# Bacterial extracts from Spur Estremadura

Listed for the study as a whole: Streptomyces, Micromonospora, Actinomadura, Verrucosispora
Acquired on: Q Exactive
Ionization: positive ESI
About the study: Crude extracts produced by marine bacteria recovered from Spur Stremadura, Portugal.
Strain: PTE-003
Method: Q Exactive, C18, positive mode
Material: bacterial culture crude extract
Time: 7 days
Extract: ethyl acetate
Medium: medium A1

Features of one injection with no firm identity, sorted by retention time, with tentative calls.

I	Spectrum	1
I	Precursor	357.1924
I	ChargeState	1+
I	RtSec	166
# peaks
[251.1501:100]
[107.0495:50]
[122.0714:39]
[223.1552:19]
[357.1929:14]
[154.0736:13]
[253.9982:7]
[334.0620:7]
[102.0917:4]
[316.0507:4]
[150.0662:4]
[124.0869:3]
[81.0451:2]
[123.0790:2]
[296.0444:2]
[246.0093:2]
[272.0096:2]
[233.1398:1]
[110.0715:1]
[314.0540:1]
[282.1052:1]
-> Ranked ion formulas (unconfirmed): C19H25N4O3+ (76% of fragment height).

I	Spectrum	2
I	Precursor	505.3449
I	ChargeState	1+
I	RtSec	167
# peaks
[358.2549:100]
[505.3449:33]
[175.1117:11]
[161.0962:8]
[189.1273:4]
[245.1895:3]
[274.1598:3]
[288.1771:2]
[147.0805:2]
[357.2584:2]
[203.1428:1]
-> Ranked ion formulas (unconfirmed): C29H49N2O3S+ (100% of fragment height).

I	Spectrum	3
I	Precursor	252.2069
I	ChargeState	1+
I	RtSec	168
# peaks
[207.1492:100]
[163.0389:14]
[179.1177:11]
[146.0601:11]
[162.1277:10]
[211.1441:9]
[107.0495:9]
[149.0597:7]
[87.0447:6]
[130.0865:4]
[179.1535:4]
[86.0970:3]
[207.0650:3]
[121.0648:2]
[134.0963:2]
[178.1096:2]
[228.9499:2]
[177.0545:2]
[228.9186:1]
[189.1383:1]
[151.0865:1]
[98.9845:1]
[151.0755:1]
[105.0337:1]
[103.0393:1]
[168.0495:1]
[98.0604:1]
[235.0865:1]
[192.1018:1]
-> Ion formula probably C14H26N3O+. (p = 0.65).
Assigned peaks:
  107.0495 C7H7O+
  162.1277 C11H16N+ (C3H10N2O lost)
  179.1177 C10H15N2O+ (C4H11N lost)
  207.1492 C12H19N2O+ (C2H7N lost)

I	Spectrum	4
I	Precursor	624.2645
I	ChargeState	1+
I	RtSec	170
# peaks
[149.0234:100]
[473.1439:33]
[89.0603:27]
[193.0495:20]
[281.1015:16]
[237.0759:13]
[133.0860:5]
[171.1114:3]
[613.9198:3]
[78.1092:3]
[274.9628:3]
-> Ion C30H42NO13+, likely [M+NH4]+ of C30H38O13; structure open. (p = 0.85).
Assigned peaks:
  89.0603 C4H9O2+
  133.0860 C6H13O3+
  149.0234 C8H5O3+
  193.0495 C10H9O4+
  237.0759 C12H13O5+
  281.1015 C14H17O6+

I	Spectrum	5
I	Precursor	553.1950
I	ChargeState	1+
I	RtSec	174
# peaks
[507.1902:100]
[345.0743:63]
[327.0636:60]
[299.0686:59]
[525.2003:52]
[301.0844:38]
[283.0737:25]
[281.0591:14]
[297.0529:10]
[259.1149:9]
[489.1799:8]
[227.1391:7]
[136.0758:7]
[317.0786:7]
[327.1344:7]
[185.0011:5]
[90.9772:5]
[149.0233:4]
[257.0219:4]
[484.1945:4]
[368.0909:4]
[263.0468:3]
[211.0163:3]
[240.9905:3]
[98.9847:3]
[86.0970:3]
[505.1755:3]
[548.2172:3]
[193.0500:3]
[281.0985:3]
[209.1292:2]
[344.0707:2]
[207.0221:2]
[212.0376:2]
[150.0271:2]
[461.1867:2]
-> Neutral losses: CO to 525.2003, CH2O2 to 507.1902.

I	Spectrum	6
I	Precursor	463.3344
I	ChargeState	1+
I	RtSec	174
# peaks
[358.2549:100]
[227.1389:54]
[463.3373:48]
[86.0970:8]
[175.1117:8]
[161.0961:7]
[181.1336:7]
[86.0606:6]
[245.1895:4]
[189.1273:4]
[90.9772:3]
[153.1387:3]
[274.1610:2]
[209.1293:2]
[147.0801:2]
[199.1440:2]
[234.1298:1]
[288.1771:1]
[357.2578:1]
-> Fragments with one fitting formula: 86.0970 C5H12N+, 86.0606 C4H8NO+.

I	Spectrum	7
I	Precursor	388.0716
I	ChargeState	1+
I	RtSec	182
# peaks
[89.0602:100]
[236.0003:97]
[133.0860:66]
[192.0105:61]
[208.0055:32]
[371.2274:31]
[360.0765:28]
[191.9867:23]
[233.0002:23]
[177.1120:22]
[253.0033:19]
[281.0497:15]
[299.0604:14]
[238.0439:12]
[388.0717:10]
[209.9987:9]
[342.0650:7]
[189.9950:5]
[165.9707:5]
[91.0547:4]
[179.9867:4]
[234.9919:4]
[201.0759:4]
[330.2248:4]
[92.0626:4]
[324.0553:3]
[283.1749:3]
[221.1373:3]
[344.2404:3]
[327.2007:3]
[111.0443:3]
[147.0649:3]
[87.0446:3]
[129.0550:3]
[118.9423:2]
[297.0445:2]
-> Neutral losses: CO to 360.0765. Fragments with one fitting formula: 89.0602 C4H9O2+. Ranked ion formulas (unconfirmed): C15H18NO9S+ (88% of fragment height).

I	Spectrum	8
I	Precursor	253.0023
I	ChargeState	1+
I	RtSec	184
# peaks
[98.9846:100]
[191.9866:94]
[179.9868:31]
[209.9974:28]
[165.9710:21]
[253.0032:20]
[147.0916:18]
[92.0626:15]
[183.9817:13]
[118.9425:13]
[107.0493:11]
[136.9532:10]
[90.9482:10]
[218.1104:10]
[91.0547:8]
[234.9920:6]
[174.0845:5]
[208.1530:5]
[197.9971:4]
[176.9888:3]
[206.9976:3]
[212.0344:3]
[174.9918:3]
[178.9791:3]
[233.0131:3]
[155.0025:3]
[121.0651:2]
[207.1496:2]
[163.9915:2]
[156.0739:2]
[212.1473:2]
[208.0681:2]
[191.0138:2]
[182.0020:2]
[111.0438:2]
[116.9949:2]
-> Neutral losses: HNCO to 209.9974.

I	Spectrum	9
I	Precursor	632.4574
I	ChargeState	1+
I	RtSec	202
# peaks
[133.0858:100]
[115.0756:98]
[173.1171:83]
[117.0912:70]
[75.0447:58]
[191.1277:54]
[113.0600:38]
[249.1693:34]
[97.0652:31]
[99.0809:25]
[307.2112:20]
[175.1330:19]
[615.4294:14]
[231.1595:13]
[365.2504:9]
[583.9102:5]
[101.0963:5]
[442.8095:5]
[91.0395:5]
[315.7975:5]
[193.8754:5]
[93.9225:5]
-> Tentatively CC(O)COC(C)COC(C)COC(COCC(C)OCC(C)OC(C)CO)COCC(C)OCC(C)OC(C)CO or a related isomer (C30H62O12, [M+NH4]+). (p = 0.51).
Assigned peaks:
  75.0447 C3H7O2+
  91.0395 C3H7O3+
  97.0652 C6H9O+
  99.0809 C6H11O+
  101.0963 C6H13O+
  113.0600 C6H9O2+
  115.0756 C6H11O2+
  117.0912 C6H13O2+
  133.0858 C6H13O3+
  173.1171 C9H17O3+
  175.1330 C9H19O3+
  191.1277 C9H19O4+
  231.1595 C12H23O4+
  249.1693 C12H25O5+
  307.2112 C15H31O6+
  615.4294 C30H63O12+ (NH3 lost)

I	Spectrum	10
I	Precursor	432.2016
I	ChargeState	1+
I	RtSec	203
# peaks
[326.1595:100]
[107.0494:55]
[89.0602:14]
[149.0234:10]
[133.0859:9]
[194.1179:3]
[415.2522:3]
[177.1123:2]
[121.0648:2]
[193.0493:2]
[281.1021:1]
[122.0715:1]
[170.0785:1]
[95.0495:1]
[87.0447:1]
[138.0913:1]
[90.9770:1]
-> Ranked ion formulas (unconfirmed): C23H30NO7+ (89% of fragment height). Assuming C23H30NO7+: fragment formulas: 326.1595 C16H24NO6+, 149.0234 C8H5O3+, 133.0859 C6H13O3+, 107.0494 C7H7O+, 89.0602 C4H9O2+.

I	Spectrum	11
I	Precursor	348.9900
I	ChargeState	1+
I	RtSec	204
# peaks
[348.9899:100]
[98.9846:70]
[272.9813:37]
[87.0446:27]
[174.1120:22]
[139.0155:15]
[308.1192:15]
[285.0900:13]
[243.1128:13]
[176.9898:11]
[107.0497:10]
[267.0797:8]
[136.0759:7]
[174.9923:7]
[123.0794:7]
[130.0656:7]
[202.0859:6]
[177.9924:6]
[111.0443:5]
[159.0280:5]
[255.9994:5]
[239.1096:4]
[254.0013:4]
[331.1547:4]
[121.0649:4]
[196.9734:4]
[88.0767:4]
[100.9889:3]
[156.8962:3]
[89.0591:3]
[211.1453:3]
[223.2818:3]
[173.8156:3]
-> Ion formula probably C9H18Cl3NaO4P+.

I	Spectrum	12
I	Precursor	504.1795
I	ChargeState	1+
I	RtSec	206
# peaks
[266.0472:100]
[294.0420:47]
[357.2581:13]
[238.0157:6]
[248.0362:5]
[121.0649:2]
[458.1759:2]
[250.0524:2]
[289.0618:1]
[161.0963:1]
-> Ranked ion formulas (unconfirmed): C24H30N3O7S+ (89% of fragment height). Top candidate: [M+H]+ of C24H29N3O7S. Assuming C24H30N3O7S+: fragment formulas: 266.0472 C12H12NO4S+, 238.0157 C10H8NO4S+.

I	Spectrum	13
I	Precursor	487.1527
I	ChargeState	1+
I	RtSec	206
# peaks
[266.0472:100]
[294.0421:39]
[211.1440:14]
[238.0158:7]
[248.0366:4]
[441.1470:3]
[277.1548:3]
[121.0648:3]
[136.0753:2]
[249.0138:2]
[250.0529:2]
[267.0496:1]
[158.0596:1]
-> Ranked ion formulas (unconfirmed): C24H27N2O7S+ (100% of fragment height).

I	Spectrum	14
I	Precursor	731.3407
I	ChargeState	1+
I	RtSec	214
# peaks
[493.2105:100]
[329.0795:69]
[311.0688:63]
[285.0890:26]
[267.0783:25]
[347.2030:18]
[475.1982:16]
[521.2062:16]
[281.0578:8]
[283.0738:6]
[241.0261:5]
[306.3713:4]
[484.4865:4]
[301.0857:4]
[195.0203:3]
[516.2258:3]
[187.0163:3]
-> Ranked ion formulas (unconfirmed): C40H52NaO11+ (91% of fragment height).

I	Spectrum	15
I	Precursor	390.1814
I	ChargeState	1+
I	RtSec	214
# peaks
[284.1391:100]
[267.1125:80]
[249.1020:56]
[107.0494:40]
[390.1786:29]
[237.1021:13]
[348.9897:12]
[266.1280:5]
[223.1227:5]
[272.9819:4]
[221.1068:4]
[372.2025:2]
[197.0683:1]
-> Ranked ion formulas (unconfirmed): C23H24N3O3+ (84% of fragment height). Top candidate: [M+H]+ of C23H23N3O3. Assuming C23H24N3O3+: peaks explained: 284.1391 C16H18N3O2+, 267.1125 C16H15N2O2+, 266.1280 C16H16N3O+, 249.1020 C16H13N2O+, 237.1021 C15H13N2O+, 223.1227 C15H15N2+, 107.0494 C7H7O+.

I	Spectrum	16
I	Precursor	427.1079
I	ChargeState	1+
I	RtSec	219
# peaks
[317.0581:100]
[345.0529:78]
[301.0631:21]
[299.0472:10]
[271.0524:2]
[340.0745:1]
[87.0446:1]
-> Ranked ion formulas (unconfirmed): C20H19N4O5S+ (100% of fragment height).
